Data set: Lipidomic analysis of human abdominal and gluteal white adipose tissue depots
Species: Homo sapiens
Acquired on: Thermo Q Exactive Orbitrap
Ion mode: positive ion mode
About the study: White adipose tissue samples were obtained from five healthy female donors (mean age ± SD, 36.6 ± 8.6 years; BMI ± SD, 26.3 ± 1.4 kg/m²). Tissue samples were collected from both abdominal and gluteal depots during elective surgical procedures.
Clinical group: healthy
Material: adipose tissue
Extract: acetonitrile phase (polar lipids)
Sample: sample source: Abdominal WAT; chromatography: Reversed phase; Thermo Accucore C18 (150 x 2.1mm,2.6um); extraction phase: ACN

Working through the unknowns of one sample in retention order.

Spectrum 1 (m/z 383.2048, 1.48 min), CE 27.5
strong (>30%): 383.2048 [C18H32NaO7+ precursor]
medium (5-30%): 327.1420 [C14H24NaO7+ (C4H8 lost)] 267.1209 [C12H20NaO5+]
weak (<5%): 281.1363 [C13H22NaO5+] 271.0794 [C10H16NaO7+] 253.0690 [C10H14NaO6+] 225.0739 211.0579 207.0629 [C9H12NaO4+] 164.9209 95.0861
Likely Tributyl citrate, CCCCOC(=O)CC(O)(CC(=O)OCCCC)C(=O)OCCCC (C18H32O7, [M+Na]+). Likely class: Carboxylic acids and derivatives.
Structure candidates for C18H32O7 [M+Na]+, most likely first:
  Tributyl citrate, CCCCOC(=O)CC(O)(CC(=O)OCCCC)C(=O)OCCCC (88%)
  tris(2-methylpropyl) 2-hydroxypropane-1,2,3-tricarboxylate, CC(C)COC(=O)CC(O)(CC(=O)OCC(C)C)C(=O)OCC(C)C (6%)
  other (6%)

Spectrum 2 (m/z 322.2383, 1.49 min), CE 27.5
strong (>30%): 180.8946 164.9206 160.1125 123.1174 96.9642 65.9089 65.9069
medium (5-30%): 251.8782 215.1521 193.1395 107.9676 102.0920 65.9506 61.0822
Tentative composition C19H32NO3+. This scan alone may not settle the call. Some main peaks are unassigned, so the spectrum may be mixed.

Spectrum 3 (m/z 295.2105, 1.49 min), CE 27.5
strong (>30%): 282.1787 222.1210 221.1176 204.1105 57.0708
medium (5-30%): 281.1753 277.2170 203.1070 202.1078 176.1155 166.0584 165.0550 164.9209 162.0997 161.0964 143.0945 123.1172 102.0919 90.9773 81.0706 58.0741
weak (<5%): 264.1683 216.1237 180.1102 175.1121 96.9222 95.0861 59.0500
The ion is C17H28NO3+. The selected precursor is its M+1 isotope peak. The spectrum may be mixed.

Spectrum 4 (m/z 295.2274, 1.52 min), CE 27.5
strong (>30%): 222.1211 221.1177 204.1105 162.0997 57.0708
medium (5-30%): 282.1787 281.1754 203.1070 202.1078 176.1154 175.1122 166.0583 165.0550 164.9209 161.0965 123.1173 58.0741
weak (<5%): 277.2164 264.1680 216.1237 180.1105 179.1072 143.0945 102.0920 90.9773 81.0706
The ion is C18H31O3+. This scan alone may not settle the call. Some main peaks are unassigned, so the spectrum may be mixed. The spectrum may be mixed.

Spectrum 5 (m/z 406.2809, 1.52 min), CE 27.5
strong (>30%): 185.0812 [C9H13O4+] 129.0187 [C5H5O4+]
medium (5-30%): 259.1540 [C13H23O5+] 245.1390 [C12H21O5+] 212.1188 202.1081 [C9H16NO4+] 157.0135 [C6H5O5+] 146.1180 123.1173 [C9H15+] 102.0921 96.9648 90.9774 80.9486
weak (<5%): 308.3626 234.1783 213.0752 164.9207 144.1018 82.9456
[M+NH4]+ of C20H36O7; a weak lead is CCCCCCOC(=O)C(O)(CC(=O)OCCCC)CC(=O)OCCCC or something close to it. Likely class: Carboxylic acids and derivatives.
Structure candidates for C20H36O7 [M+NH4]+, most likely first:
  CCCCCCOC(=O)C(O)(CC(=O)OCCCC)CC(=O)OCCCC (41%)
  CCCCCCOC(=O)CC(O)(CC(=O)OCCCC)C(=O)OCCCC (in silico) (7%)
  other (52%)

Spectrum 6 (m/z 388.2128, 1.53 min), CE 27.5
strong (>30%): 163.0755 [C10H11O2+] 133.0863 96.9640 89.0604
medium (5-30%): 332.0771 289.0502 247.9870 227.2874 212.7970 177.1122 166.9157 138.8900 124.1518 107.0710 [C4H11O3+] 52.9549
Tentative composition C22H30NO5+. The call may need more than this one scan.

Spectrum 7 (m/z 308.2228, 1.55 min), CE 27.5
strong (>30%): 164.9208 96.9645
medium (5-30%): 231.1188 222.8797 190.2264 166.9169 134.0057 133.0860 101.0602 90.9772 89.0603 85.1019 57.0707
The ion is C18H30NO3+. This ion alone may not settle the call. Some main peaks are unassigned, so the spectrum may be mixed.

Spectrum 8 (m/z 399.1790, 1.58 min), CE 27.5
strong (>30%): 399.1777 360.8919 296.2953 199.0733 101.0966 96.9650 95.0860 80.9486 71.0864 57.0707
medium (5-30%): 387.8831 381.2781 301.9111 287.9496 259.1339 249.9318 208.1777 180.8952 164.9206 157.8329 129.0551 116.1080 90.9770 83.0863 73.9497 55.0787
The ion is C18H32KO7+. This ion alone may not settle the call. Some main peaks are unassigned, so the spectrum may be mixed.
